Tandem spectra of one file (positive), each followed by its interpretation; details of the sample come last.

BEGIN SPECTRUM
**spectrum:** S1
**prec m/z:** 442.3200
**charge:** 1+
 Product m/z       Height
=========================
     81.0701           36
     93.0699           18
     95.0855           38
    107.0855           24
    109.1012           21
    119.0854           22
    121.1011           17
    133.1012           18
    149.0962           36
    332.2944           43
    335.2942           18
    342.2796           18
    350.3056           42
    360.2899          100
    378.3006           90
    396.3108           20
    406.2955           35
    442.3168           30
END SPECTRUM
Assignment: By mass alone: 133.1012 C10H13+, 119.0854 C9H11+, 109.1012 C8H13+, 107.0855 C8H11+, 95.0855 C7H11+, 93.0699 C7H9+, 81.0701 C6H9+. RT 256 s.

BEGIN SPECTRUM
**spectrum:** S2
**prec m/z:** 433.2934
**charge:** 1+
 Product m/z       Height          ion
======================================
     67.0546           29      C5H7+
     81.0700           60      C6H9+
     89.0597          100
     93.0699           35      C7H9+
     95.0855           57     C7H11+
     99.0805           30    C6H11O+
    107.0855           39     C8H11+
    109.1012           46     C8H13+
    119.0855           34     C9H11+
    121.1010           34
    125.0961           28    C8H13O+
    133.0859           59
    133.1013           40    C10H13+
    135.1167           33    C10H15+
    145.1010           31    C11H13+
    147.1169           30    C11H15+
    161.1324           27    C12H17+
    414.3021           32
END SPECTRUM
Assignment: Tentative composition C26H41O5+. This scan alone may not settle the call. RT 256 s.

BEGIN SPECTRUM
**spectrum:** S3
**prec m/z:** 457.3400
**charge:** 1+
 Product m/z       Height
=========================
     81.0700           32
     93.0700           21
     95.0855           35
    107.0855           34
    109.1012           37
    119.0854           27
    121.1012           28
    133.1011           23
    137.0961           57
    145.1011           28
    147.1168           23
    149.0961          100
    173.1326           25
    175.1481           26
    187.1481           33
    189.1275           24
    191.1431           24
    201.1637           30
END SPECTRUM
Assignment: Formula candidates: C28H45N2O3+ (score 0.12, explains 100%). By mass alone: 173.1326 C13H17+, 147.1168 C11H15+, 145.1011 C11H13+, 133.1011 C10H13+, 119.0854 C9H11+, 109.1012 C8H13+, 107.0855 C8H11+, 95.0855 C7H11+, 93.0700 C7H9+, 81.0700 C6H9+. RT 257 s.

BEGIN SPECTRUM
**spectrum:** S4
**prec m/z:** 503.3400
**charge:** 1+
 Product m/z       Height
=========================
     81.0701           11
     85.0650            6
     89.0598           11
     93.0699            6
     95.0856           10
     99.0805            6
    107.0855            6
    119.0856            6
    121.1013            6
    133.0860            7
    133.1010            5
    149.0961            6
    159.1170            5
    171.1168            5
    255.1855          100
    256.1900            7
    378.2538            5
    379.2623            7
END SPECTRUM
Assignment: Ion formula C30H47O6+; adduct and structure open. This scan alone may not settle the call. Some main peaks are unassigned, so the spectrum may be mixed. RT 258 s.

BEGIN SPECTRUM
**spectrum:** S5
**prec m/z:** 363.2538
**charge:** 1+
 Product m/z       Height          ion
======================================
     81.0701           15      C6H9+
     93.0699           13      C7H9+
     95.0856           18     C7H11+
    105.0700           12      C8H9+
    107.0855           15     C8H11+
    109.1012           12     C8H13+
    119.0854           15     C9H11+
    133.1011           15    C10H13+
    145.1011           16    C11H13+
    147.1169           15    C11H15+
    159.1170           13    C12H15+
    171.1168           17    C13H15+
    253.1950           20    C19H25+
    281.2260           40    C21H29+
    299.2361           55   C21H31O+
    327.2314           50  C22H31O2+
    345.2431           32  C22H33O3+
    363.2521          100 C22H35O4+ (precursor)
END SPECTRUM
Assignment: C22H35O4+; most likely C22H34O4 as [M+H]+. No structure assigned. RT 258 s.
Structure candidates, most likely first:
- Dinorhyocholic acid, CC(C(=O)O)C1CCC2C3C(O)C(O)C4CC(O)CCC4(C)C3CCC12C as [M+H-H2O]+ (0.12)
- CC1C(=O)OC2CC3C4CCC5CC(O)C(O)CC5(C)C4CCC3(C)C21 as [M+H]+ (0.09)
- CC(C(=O)O)C1CCC2C3CCC4CC(O)CCC4(C)C3C(=O)CC12C as [M+H]+ (0.08)
- Dinoravicholic acid, CC(C(=O)O)C1C(O)CC2C3C(O)CC4CC(O)CCC4(C)C3CCC21C as [M+H-H2O]+ (0.07)
- none of these (0.64)

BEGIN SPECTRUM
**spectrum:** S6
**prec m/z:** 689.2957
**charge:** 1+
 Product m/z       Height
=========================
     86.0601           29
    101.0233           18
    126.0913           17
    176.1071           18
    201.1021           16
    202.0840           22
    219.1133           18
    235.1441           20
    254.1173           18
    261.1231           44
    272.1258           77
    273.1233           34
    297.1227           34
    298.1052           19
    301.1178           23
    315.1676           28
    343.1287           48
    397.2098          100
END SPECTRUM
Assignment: By mass alone: 101.0233 C4H5O3+, 86.0601 C4H8NO+. RT 260 s.

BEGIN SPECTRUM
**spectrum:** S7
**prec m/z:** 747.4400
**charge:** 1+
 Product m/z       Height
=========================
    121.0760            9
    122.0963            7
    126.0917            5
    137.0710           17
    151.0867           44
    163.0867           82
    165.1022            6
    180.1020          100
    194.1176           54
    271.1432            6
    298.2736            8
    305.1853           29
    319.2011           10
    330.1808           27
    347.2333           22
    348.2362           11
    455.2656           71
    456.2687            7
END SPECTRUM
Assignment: By mass alone: 122.0963 C8H12N+, 121.0760 C7H9N2+. RT 260 s.

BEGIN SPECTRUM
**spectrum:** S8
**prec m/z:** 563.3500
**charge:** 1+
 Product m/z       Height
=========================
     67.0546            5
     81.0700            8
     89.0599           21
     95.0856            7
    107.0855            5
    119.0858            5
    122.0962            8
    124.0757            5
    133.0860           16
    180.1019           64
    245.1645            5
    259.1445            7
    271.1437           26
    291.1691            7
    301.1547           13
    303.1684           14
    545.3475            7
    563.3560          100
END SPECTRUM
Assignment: By mass alone: 122.0962 C8H12N+, 119.0858 C9H11+, 107.0855 C8H11+, 95.0856 C7H11+, 89.0599 C4H9O2+, 81.0700 C6H9+, 67.0546 C5H7+. Possible markers: 89.0599 (polyethylene glycol unit). RT 261 s.

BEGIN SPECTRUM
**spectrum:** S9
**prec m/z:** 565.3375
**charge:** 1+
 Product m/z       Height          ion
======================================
     89.0597            8
    122.0964           31    C8H12N+
    126.0913            4   C7H12NO+
    133.0859            4
    150.0914           14   C9H12NO+
    180.1019          100 C10H14NO2+
    245.1649            6 C15H21N2O+
    247.1805           12 C15H23N2O+
    261.1597           14 C15H21N2O2+
    273.1593            6 C16H21N2O2+
    275.1749            8 C16H23N2O2+
    291.1697           33 C16H23N2O3+
    305.1856            6 C17H25N2O3+
END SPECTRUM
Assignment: Tentative composition C32H45N4O5+. This scan alone may not settle the call. RT 265 s.

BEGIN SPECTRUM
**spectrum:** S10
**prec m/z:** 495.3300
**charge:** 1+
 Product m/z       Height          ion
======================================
     67.0546           23      C5H7+
     69.0702           32      C5H9+
     81.0701           70      C6H9+
     85.0649           29     C5H9O+
     93.0699           33      C7H9+
     95.0855           45     C7H11+
     99.0805           42    C6H11O+
    107.0856           31     C8H11+
    109.1012           27     C8H13+
    119.0855           30     C9H11+
    121.1012           28
    131.0855           22    C10H11+
    133.1011           30    C10H13+
    145.1011           24    C11H13+
    149.0962           85   C10H13O+
    159.1170           27    C12H15+
    180.1019          100
    202.0861           27
END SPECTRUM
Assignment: Ion formula C28H47O7+; adduct and structure open. RT 265 s.
Structure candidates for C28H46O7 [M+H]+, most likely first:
- Pladienolide A, CCC(O)C(C)C1OC1CC(C)C=CC=C(C)C1OC(=O)CC(O)CCC(C)(O)C(O)C=CC1C (0.10)
- CCC(O)C(C)C1OC1CC(C)C=CC=CC1OC(=O)C(C)C(O)CCC(C)(O)C(O)C=CC1C (0.07)
- CCC(O)C(C)C1OC1CC(C)(O)C=CC=C(C)C1OC(=O)CC(O)CCC(C)(O)CC=CC1C (0.04)
- CCC(O)C(C)C1OC1CC(C)C=CC=C(C)C1OC(=O)CC(O)CCC(C)(O)CCC(=O)C1C (0.03)
- none of these (0.76)

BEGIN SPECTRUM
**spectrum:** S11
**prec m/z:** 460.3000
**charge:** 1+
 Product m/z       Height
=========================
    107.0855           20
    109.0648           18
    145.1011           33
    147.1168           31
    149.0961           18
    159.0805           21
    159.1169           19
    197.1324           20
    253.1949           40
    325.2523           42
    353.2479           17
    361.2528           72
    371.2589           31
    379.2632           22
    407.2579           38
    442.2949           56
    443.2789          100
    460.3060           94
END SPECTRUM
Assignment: By mass alone: 159.1169 C12H15+, 147.1168 C11H15+, 145.1011 C11H13+, 107.0855 C8H11+. RT 269 s.

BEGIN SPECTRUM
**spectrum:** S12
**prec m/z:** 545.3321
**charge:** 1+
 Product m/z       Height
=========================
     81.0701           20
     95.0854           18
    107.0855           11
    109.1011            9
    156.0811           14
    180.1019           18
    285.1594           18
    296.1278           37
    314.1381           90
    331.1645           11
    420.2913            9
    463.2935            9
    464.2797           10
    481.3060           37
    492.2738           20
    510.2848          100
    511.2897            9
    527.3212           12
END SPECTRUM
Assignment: Formula candidates: C29H45N4O6+ (score 0.19, explains 100%). Precursor loses H2O to 527.3212. By mass alone: 156.0811 C11H10N+, 109.1011 C8H13+, 107.0855 C8H11+, 95.0854 C7H11+, 81.0701 C6H9+. RT 270 s.

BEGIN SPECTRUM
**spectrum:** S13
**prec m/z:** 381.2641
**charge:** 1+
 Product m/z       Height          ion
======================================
     81.0700           98      C6H9+
     93.0699           64      C7H9+
     95.0855           77     C7H11+
    107.0855           77     C8H11+
    109.1012           62     C8H13+
    119.0854           42     C9H11+
    121.1011           49
    133.1012           50    C10H13+
    135.1167           51    C10H15+
    145.1011           37    C11H13+
    147.1170           43    C11H15+
    159.1169           42    C12H15+
    169.1012           55    C13H13+
    209.1330           47    C16H17+
    211.1482          100
    251.1797           51    C19H23+
    327.2316           63  C22H31O2+
    345.2426           44  C22H33O3+
END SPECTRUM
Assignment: C22H37O5+; most likely C22H36O5 as [M+H]+. No structure assigned. RT 277 s.

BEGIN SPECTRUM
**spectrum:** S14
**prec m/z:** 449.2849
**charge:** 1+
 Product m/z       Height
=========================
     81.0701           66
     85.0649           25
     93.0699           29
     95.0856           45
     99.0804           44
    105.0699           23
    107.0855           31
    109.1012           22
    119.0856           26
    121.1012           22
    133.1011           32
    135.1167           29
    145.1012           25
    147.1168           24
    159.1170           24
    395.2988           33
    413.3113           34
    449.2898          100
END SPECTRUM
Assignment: Formula candidates: C21H41N2O8+ (score 0.13, explains 85%). By mass alone: 159.1170 C12H15+, 147.1168 C11H15+, 145.1012 C11H13+, 135.1167 C10H15+, 133.1011 C10H13+, 119.0856 C9H11+, 109.1012 C8H13+, 107.0855 C8H11+, 105.0699 C8H9+, 95.0856 C7H11+, 93.0699 C7H9+, 81.0701 C6H9+. RT 278 s.

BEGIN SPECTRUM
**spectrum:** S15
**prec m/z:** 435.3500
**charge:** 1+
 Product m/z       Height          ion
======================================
     81.0700           66      C6H9+
     95.0855           61     C7H11+
     99.0804           33    C6H11O+
    107.0855           36     C8H11+
    109.1012           69     C8H13+
    121.1011           37
    125.0961           45    C8H13O+
    133.1012           29    C10H13+
    135.1167           28    C10H15+
    144.0807           47
    145.1012           33    C11H13+
    147.1168           32    C11H15+
    159.1170           31    C12H15+
    180.1019           83
    215.1794           35    C16H23+
    381.3166           74   C27H41O+
    399.3288           70
    417.3383          100  C27H45O3+
END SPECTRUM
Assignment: [M+H-H2O]+ of C27H48O5; probably Latimerol, CC(CCCC(CO)CO)C1CCC2C3C(O)CC4CC(O)CCC4(C)C3CC(O)C12C or a near isomer. RT 279 s.

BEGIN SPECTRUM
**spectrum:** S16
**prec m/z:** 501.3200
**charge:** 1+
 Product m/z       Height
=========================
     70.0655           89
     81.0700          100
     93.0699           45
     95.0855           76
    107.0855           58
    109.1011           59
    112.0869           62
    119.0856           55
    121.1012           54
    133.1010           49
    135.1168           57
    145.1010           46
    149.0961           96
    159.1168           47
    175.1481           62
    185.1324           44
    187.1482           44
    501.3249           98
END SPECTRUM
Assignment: Formula candidates: C25H45N2O8+ (score 0.27, explains 95%). By mass alone: 159.1168 C12H15+, 145.1010 C11H13+, 135.1168 C10H15+, 133.1010 C10H13+, 119.0856 C9H11+, 109.1011 C8H13+, 107.0855 C8H11+, 95.0855 C7H11+, 93.0699 C7H9+, 81.0700 C6H9+, 70.0655 C4H8N+. Possible markers: 70.0655 (proline immonium). RT 279 s.

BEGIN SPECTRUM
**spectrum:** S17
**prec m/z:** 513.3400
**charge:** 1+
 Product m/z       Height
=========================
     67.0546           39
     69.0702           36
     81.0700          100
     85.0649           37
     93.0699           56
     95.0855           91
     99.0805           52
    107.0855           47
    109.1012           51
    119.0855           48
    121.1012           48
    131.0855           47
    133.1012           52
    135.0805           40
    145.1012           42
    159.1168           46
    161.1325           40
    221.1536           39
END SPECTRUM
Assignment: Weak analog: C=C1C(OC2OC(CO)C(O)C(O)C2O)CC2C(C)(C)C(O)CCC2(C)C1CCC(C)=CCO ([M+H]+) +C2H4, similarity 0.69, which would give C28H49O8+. Formula candidates: C28H49O8+ (score 0.29, explains 100%). By mass alone: 161.1325 C12H17+, 159.1168 C12H15+, 145.1012 C11H13+, 133.1012 C10H13+, 131.0855 C10H11+, 119.0855 C9H11+, 109.1012 C8H13+, 107.0855 C8H11+, 95.0855 C7H11+, 93.0699 C7H9+, 81.0700 C6H9+, 69.0702 C5H9+, 67.0546 C5H7+. RT 280 s.

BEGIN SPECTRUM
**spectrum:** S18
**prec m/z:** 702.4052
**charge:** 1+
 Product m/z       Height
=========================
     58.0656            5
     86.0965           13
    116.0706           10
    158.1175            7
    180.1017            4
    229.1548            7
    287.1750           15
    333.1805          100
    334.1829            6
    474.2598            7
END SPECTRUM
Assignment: By mass alone: 116.0706 C5H10NO2+, 86.0965 C5H12N+. RT 281 s.

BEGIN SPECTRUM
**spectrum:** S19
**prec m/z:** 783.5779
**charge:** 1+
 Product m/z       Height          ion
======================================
    135.1168           11    C10H15+
    145.1012           37    C11H13+
    149.1324           19    C11H17+
    161.1328           11    C12H17+
    201.1637           10    C15H21+
    215.1795           11    C16H23+
    309.2570           95    C23H33+
    310.2605           42
    319.2418           10    C24H31+
    337.2523           30   C24H33O+
    338.2556           14
    339.2679           12   C24H35O+
    355.2635          100  C24H35O2+
    356.2668           34
    357.2786           54  C24H37O2+
    373.2739           89  C24H37O3+
    374.2772           36
    391.2844           25  C24H39O4+
END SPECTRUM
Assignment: Tentative composition C48H79O8+. RT 281 s.
Structure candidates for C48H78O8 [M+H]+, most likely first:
- CC(CCC(=O)OC1CCC2(C)C(C1)CC(O)C1C2CC(O)C2(C)C(C(C)CCC(=O)O)CCC12)C1CCC2C3CCC4CC(O)CCC4(C)C3CC(O)C12C (0.29)
- CC(CCC(=O)O)C1CCC2C3C(O)CC4CC(OC(=O)CCC(C)C5CCC6C7C(O)CC8CC(O)CCC8(C)C7CC(O)C56C)CCC4(C)C3CCC12C (0.14)
- CC(CCC(=O)OC1CCC2(C)C(C1)CC(O)C1C2CC(O)C2(C)C(C(C)CCC(=O)O)CCC12)C1CCC2C3C(O)CC4CC(O)CCC4(C)C3CCC12C (0.04)
- none of these (0.53)

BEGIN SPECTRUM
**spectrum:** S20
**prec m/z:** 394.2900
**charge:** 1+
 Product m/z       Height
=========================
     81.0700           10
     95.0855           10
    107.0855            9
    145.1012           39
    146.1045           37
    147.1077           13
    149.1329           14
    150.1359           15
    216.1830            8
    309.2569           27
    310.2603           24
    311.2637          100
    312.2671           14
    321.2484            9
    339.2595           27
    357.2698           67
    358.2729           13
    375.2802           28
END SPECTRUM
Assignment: By mass alone: 149.1329 C11H17+, 145.1012 C11H13+, 107.0855 C8H11+, 95.0855 C7H11+, 81.0700 C6H9+. RT 285 s.

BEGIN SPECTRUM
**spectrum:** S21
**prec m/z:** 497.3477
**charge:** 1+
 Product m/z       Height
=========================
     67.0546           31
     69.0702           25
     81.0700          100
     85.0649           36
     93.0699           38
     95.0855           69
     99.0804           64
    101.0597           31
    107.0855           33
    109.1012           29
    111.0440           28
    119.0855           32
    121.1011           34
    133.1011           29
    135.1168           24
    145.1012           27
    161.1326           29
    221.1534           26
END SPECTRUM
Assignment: Formula candidates: C28H49O7+ (score 0.59, explains 100%). The first would be C28H48O7 as [M+H]+. Assuming C28H49O7+: fragments: 221.1534 C14H21O2+, 161.1326 C12H17+, 145.1012 C11H13+, 135.1168 C10H15+, 133.1011 C10H13+, 119.0855 C9H11+, 111.0440 C6H7O2+, 109.1012 C8H13+, 107.0855 C8H11+, 101.0597 C5H9O2+, 99.0804 C6H11O+, 95.0855 C7H11+, 93.0699 C7H9+, 85.0649 C5H9O+, 81.0700 C6H9+, 69.0702 C5H9+, 67.0546 C5H7+. RT 286 s.

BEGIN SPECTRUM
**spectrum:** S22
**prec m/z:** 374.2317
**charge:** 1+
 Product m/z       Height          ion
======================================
     81.0701            9      C6H9+
     95.0855            9     C7H11+
    107.0855           10     C8H11+
    145.1012           37    C11H13+
    146.1045           12
    147.1171           22    C11H15+
    148.1202           19
    149.1327            9    C11H17+
    174.0550           18  C10H8NO2+
    309.2566           33
    310.2598           14
    327.2595           30
    328.2266           11 C21H30NO2+
    337.2506           14
    355.2613           27
    356.2219           17 C22H30NO3+
    356.2661           12
    374.2327          100 C22H32NO4+ (precursor)
END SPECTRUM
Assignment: Tentative composition C22H32NO4+. RT 288 s.

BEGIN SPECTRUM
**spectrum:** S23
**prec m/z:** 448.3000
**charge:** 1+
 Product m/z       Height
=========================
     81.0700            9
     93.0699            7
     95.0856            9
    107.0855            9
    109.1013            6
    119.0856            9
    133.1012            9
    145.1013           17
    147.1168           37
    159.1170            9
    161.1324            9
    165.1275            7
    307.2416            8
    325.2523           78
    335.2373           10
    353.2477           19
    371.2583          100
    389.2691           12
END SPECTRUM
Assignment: By mass alone: 161.1324 C12H17+, 159.1170 C12H15+, 147.1168 C11H15+, 145.1013 C11H13+, 133.1012 C10H13+, 119.0856 C9H11+, 109.1013 C8H13+, 107.0855 C8H11+, 95.0856 C7H11+, 93.0699 C7H9+, 81.0700 C6H9+. RT 289 s.

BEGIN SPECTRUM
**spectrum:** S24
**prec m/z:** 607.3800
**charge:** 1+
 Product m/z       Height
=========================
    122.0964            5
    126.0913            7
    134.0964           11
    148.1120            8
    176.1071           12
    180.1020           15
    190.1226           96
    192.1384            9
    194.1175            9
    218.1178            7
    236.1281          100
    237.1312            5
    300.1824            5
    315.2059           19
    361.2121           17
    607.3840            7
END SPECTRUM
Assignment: By mass alone: 148.1120 C10H14N+, 134.0964 C9H12N+. RT 290 s.

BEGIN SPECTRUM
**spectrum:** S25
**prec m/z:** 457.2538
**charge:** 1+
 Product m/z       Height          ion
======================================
     57.0704           12      C4H9+
     69.0702            5      C5H9+
     71.0859           11     C5H11+
     81.0701            9      C6H9+
     85.1013            7     C6H13+
     95.0856           12     C7H11+
     98.9842            6     H4O4P+
    109.1013            8     C8H13+
    119.0856            8     C9H11+
    123.1168            4     C9H15+
    144.0809            5
    149.0962           43   C10H13O+
    155.0105           14   C3H8O5P+
    285.2421          100  C17H33O3+
    286.2455            7
END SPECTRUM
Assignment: Tentatively the lipid LPG 14:0 (C20H41O9P, [M+H]+). RT 291 s.

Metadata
Organism: Homo sapiens
MS platform: Q Exactive
Method: C18 positive ESI, Q Exactive
Clinical group: healthy
Extract: ethanol-water (9:1)
Material: feces
Project: Amerindians UrbanizationGradient
Accession: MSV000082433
